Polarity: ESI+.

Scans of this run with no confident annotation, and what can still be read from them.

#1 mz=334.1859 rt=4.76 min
95.0861 <355> C7H11+ / 97.0653 <999> C6H9O+ / 99.0446 <188> C5H7O2+ / 101.0602 <471> C5H9O2+ / 109.0652 <276> C7H9O+ / 113.0601 <467> C6H9O2+ / 115.0758 <216> C6H11O2+ / 123.0807 <195> C8H11O+ / 131.0705 <456> C6H11O3+ / 169.0858 <205> C9H13O3+ loss of C6H15NO4
Identity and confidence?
Likely formula C15H24O7 ([M+NH4]+, ion C15H28NO7+). Confidence 0.89.
Possible structures for C15H24O7 [M+NH4]+ (probability): CC1(C)OCC(C2OC(C)(C)OC2C2OC(C)(C)OC2=O)O1: 0.11 | none of these: 0.89

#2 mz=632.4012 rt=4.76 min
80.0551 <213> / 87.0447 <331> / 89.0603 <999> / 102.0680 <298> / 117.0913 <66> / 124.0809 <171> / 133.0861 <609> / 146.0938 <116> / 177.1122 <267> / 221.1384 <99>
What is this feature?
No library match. No formula scored well. Small ions: 117.0913 C6H13O2+, 89.0603 C4H9O2+, 87.0447 C4H7O2+.

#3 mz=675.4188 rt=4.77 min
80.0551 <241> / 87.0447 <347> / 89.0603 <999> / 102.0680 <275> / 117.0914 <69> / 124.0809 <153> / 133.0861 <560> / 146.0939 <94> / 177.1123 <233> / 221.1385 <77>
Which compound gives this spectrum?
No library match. No formula scored well. Small ions: 133.0861 C6H13O3+, 117.0914 C6H13O2+, 89.0603 C4H9O2+, 87.0447 C4H7O2+.

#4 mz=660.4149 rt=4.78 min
80.0551 <247> / 87.0447 <359> C4H7O2+ / 89.0603 <999> C4H9O2+ / 102.0680 <262> / 117.0913 <72> C6H13O2+ / 124.0809 <158> / 133.0861 <578> C6H13O3+ / 146.0939 <99> / 177.1122 <249> C8H17O4+ / 221.1384 <93> C10H21O5+
What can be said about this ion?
Likely formula C30H58O14 ([M+NH4]+, ion C30H62NO14+). Confidence 0.72.

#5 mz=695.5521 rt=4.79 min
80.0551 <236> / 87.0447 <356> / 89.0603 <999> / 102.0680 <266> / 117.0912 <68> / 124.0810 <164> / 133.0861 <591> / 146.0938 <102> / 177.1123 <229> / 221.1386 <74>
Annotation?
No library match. No formula scored well. Small ions: 133.0861 C6H13O3+, 117.0912 C6H13O2+, 89.0603 C4H9O2+, 87.0447 C4H7O2+.

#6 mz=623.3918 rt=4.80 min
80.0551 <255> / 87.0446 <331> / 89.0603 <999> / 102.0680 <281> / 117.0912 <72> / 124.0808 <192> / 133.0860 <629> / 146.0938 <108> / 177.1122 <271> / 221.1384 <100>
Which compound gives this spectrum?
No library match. Ranked ion formulas (unconfirmed): C31H60O10P+ (score 0.24, explains 82%). Small ions: 117.0912 C6H13O2+, 89.0603 C4H9O2+, 87.0446 C4H7O2+.

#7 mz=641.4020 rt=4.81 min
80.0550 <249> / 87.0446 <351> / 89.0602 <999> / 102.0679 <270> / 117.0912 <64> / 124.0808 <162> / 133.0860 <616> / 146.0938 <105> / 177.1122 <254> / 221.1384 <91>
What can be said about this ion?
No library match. No formula scored well. Small ions: 117.0912 C6H13O2+, 89.0602 C4H9O2+, 87.0446 C4H7O2+.

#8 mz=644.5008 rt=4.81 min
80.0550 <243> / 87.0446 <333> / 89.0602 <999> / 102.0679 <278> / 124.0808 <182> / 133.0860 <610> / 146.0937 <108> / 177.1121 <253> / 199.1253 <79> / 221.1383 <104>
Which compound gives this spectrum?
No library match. No formula scored well. Small ions: 89.0602 C4H9O2+, 87.0446 C4H7O2+.

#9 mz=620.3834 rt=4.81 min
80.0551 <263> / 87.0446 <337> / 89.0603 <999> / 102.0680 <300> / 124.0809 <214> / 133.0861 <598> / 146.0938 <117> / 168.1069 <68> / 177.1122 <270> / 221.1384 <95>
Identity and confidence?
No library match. No formula scored well. Small ions: 89.0603 C4H9O2+, 87.0446 C4H7O2+.

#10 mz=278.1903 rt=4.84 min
84.0813 <63> C5H10N+ loss of C15H14 / 91.0547 <266> C7H7+ loss of C13H17N / 105.0702 <222> C8H9+ loss of C12H15N / 117.0700 <208> C9H9+ loss of C11H15N / 155.0854 <68> C12H11+ loss of C8H13N / 191.0854 <124> C15H11+ loss of C5H13N / 205.1011 <54> C16H13+ loss of C4H11N / 218.1088 <59> C17H14+• / 233.1323 <384> / 278.1901 <999> precursor
Annotation?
The ion is C20H24N+. Confidence 1.00.

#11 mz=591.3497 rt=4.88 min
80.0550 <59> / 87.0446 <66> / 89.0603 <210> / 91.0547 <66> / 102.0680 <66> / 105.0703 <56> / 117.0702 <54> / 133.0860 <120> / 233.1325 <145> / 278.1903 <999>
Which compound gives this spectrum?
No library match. Ranked ion formulas (unconfirmed): C28H51N2O11+ (score 0.11, explains 89%). Small ions: 117.0702 C9H9+, 105.0703 C8H9+, 91.0547 C7H7+, 89.0603 C4H9O2+, 87.0446 C4H7O2+.

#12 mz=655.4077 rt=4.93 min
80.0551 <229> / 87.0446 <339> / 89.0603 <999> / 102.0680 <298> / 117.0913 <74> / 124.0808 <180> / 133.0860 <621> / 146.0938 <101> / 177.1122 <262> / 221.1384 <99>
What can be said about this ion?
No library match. No formula scored well. Small ions: 117.0913 C6H13O2+, 89.0603 C4H9O2+, 87.0446 C4H7O2+.

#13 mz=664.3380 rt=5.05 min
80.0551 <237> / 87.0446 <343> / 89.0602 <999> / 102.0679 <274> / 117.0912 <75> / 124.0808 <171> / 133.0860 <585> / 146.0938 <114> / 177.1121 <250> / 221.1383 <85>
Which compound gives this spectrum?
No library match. No formula scored well. Small ions: 117.0912 C6H13O2+, 89.0602 C4H9O2+, 87.0446 C4H7O2+.

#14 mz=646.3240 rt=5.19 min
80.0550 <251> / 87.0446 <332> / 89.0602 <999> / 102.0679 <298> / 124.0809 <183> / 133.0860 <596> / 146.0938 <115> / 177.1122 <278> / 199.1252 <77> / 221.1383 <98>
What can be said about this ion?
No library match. No formula scored well. Small ions: 89.0602 C4H9O2+, 87.0446 C4H7O2+.

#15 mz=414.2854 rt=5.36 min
87.0448 <209> C4H7O2+ / 89.0601 <44> / 121.0649 <186> C8H9O+ / 177.1278 <123> C12H17O+ / 184.0735 <47> / 207.1016 <999> C12H15O3+ / 263.1647 <130> / 299.2570 <91> / 313.1646 <400> C16H25O6+ loss of C6H15N / 414.2846 <546> precursor
Identity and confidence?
Likely formula C22H36O6 ([M+NH4]+, ion C22H40NO6+). Confidence 0.78.
Possible structures for C22H36O6 [M+NH4]+ (probability): CCOCCOCCOCCOC(=O)CCc1cc(C)c(O)c(C(C)(C)C)c1 (in silico): 0.19 | none of these: 0.81

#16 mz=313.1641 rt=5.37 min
87.0446 <599> C4H7O2+ / 121.0650 <999> C8H9O+ loss of C8H16O5 / 207.1016 <643> C12H15O3+ loss of C4H10O3
What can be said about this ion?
Likely formula C16H24O6 ([M+H]+, ion C16H25O6+). Confidence 0.85.
Possible structures for C16H24O6 [M+H]+ (probability): COc1ccc(CCC(=O)OCCOCCOCCO)cc1 (in silico): 0.16 | none of these: 0.84

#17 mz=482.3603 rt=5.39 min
86.0970 <149> C5H12N+ / 104.1074 <999> C5H14NO+ / 125.0001 <76> C2H6O4P+ / 184.0734 <679> C5H15NO4P+
Best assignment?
Probably LPC O-16:0, C24H52NO6P, as [M+H]+. Confidence 0.83.

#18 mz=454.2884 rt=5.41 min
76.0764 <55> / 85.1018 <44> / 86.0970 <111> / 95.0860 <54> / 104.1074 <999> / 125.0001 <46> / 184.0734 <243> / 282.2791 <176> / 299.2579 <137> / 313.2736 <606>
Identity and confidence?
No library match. Ranked ion formulas (unconfirmed): C21H41N3NaO6+ (score 0.10, explains 95%). Small ions: 104.1074 C5H14NO+, 95.0860 C7H11+, 86.0970 C5H12N+, 76.0764 C3H10NO+.

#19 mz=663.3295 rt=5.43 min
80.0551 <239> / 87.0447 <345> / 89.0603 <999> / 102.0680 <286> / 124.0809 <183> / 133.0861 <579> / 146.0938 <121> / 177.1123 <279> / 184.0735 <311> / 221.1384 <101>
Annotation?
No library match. No formula scored well. Small ions: 133.0861 C6H13O3+, 89.0603 C4H9O2+, 87.0447 C4H7O2+.

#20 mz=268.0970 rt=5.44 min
91.0548 <10> C7H7+ loss of C9H7NO3 / 92.0584 <7> / 172.9776 <11> / 184.1122 <40> C13H14N+ loss of C3O3 / 212.1071 <116> C14H14NO+ loss of C2O2 / 226.2536 <6> / 227.1263 <12> / 240.1020 <9> C15H14NO2+ loss of CO / 244.9623 <6> / 268.0969 <999> precursor
What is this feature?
The ion is C16H14NO3+. Confidence 1.00.
Possible structures (probability): Coumarin 343, O=C(O)c1cc2cc3c4c(c2oc1=O)CCCN4CCC3 as [M+H-H2O]+: 0.30 | Cc1cc(=O)oc2c1c(=O)n1c3c(cccc23)CCC1 as [M+H]+: 0.04 | none of these: 0.66

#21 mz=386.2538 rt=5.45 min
87.0446 <314> C4H7O2+ / 121.0650 <260> C8H9O+ / 133.0860 <41> C6H13O3+ / 163.0754 <98> C10H11O2+ / 177.1274 <465> C12H17O+ / 207.1016 <999> C12H15O3+ loss of C8H21NO3 / 229.1083 <86> C11H17O5+ loss of C9H19NO / 231.1241 <46> C11H19O5+ loss of C9H17NO / 263.1642 <212> / 313.1644 <202>
Identity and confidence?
[M+NH4]+ of C20H32O6, probably Cc1cc(CCC(=O)OCCOCCOCCO)cc(C(C)(C)C)c1O. Confidence 0.80.
Possible structures for C20H32O6 [M+NH4]+ (probability): Cc1cc(CCC(=O)OCCOCCOCCO)cc(C(C)(C)C)c1O: 0.80 | none of these: 0.20

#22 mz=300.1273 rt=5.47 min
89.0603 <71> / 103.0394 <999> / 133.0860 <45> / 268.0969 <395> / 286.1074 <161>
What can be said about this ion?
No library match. No formula scored well. Small ions: 103.0394 C4H7O3+, 89.0603 C4H9O2+.

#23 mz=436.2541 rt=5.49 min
79.0548 <83> C6H7+ / 95.0497 <119> C6H7O+ / 97.0654 <670> C6H9O+ / 99.0446 <999> C5H7O2+ / 101.0603 <223> C5H9O2+ / 111.0809 <143> C7H11O+ / 113.0601 <421> C6H9O2+ / 115.0756 <140> C6H11O2+ / 123.0806 <176> C8H11O+ / 157.0861 <84> C8H13O3+
Which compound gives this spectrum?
Likely formula C20H34O9 ([M+NH4]+, ion C20H38NO9+). Confidence 0.86.

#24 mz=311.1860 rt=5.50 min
95.0497 <110> C6H7O+ / 151.0755 <93> C9H11O2+ loss of C8H16O3 / 153.0547 <86> C8H9O3+ loss of C9H18O2 / 156.0114 <108> / 156.0769 <106> / 209.1174 <999> C12H17O3+ loss of C5H10O2 / 237.1121 <970> C13H17O4+ loss of C4H10O / 255.1229 <203> C13H19O5+ loss of C4H8 / 293.1748 <97> C17H25O4+ loss of H2O / 311.1853 <96> precursor
Best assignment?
Likely formula C17H26O5 ([M+H]+, ion C17H27O5+). Confidence 0.80.

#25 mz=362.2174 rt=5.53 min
85.0654 <222> C5H9O+ / 95.0859 <156> C7H11+ / 97.0653 <888> C6H9O+ / 99.0445 <999> C5H7O2+ / 101.0601 <425> C5H9O2+ / 111.0808 <389> C7H11O+ / 113.0600 <456> C6H9O2+ / 115.0757 <164> C6H11O2+ / 123.0805 <234> C8H11O+ / 131.0705 <157> C6H11O3+
Annotation?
Likely formula C17H28O7 ([M+NH4]+, ion C17H32NO7+). Confidence 0.77.

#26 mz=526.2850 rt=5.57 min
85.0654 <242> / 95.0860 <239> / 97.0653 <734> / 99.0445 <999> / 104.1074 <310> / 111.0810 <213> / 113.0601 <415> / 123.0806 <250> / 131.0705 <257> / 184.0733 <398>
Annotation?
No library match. Ranked ion formulas (unconfirmed): C23H44NO12+ (score 0.56, explains 96%); C27H44NO7S+ (score 0.09, explains 96%). Under C23H44NO12+: assigned ions: 131.0705 C6H11O3+, 123.0806 C8H11O+, 113.0601 C6H9O2+, 111.0810 C7H11O+, 99.0445 C5H7O2+, 97.0653 C6H9O+, 95.0860 C7H11+, 85.0654 C5H9O+.

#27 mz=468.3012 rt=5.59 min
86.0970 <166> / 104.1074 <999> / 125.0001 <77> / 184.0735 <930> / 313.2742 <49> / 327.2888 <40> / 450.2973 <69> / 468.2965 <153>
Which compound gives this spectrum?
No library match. No formula scored well. Small ions: 104.1074 C5H14NO+, 86.0970 C5H12N+.

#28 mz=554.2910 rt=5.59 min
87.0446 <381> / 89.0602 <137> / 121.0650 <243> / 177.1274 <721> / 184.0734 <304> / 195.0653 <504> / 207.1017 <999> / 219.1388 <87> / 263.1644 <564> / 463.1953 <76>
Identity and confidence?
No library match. No formula scored well. Small ions: 121.0650 C8H9O+, 89.0602 C4H9O2+, 87.0446 C4H7O2+.

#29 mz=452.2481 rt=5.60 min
85.0655 <196> C5H9O+ / 95.0860 <267> C7H11+ / 97.0653 <752> C6H9O+ / 99.0446 <999> C5H7O2+ / 101.0603 <197> C5H9O2+ / 111.0808 <214> C7H11O+ / 113.0601 <462> C6H9O2+ / 123.0808 <172> C8H11O+ / 311.2581 <906> C19H35O3+ loss of CH3NO7 / 452.2502 <289> precursor
What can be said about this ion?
Likely formula C20H34O10 ([M+NH4]+, ion C20H38NO10+). This scan alone may not settle the call. Confidence 0.71.

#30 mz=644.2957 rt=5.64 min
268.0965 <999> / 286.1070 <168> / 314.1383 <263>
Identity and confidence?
The ion is C36H42N3O8+. This ion alone may not settle the call.

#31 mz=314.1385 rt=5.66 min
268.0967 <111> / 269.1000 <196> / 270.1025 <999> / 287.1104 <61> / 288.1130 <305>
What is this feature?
The ion is C18H20NO4+. Much of the strong signal is not assigned to this ion.

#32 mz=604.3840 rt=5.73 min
87.0446 <364> C4H7O2+ / 121.0650 <161> C8H9O+ / 163.0754 <112> C10H11O2+ / 177.1275 <999> C12H17O+ / 207.1017 <637> C12H15O3+ / 219.1381 <76> C14H19O2+ / 263.1642 <662> C16H23O3+
Which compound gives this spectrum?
[M+NH4]+ of C34H50O8, probably Cc1cc(CCC(=O)OCCOCCOCCOC(=O)CCc2cc(C)c(O)c(C(C)(C)C)c2)cc(C(C)(C)C)c1O. Confidence 0.85.
Possible structures for C34H50O8 [M+NH4]+ (probability): Cc1cc(CCC(=O)OCCOCCOCCOC(=O)CCc2cc(C)c(O)c(C(C)(C)C)c2)cc(C(C)(C)C)c1O: 0.85 | none of these: 0.15

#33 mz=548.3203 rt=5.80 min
87.0446 <477> C4H7O2+ / 89.0603 <50> / 121.0650 <459> C8H9O+ / 163.0754 <85> C10H11O2+ / 171.1380 <95> C10H19O2+ / 177.1274 <579> C12H17O+ / 184.0735 <90> / 207.1016 <999> C12H15O3+ / 219.1379 <46> C14H19O2+ / 263.1642 <346> C16H23O3+
Best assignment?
[M+NH4]+ of C30H42O8, probably Cc1cc(CCC(=O)OCCOCCOCCOC(=O)CCc2cc(C)c(O)c(C(C)(C)C)c2)ccc1O. Confidence 0.72.
Possible structures for C30H42O8 [M+NH4]+ (probability): Cc1cc(CCC(=O)OCCOCCOCCOC(=O)CCc2cc(C)c(O)c(C(C)(C)C)c2)ccc1O: 0.72 | none of these: 0.28

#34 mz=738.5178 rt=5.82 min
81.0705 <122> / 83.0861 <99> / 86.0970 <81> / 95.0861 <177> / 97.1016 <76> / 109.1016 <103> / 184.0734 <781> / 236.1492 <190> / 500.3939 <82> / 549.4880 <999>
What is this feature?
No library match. Ranked ion formulas (unconfirmed): C38H78NO8P2+ (score 0.13, explains 100%). Small ions: 109.1016 C8H13+, 97.1016 C7H13+, 95.0861 C7H11+, 86.0970 C5H12N+, 83.0861 C6H11+, 81.0705 C6H9+.
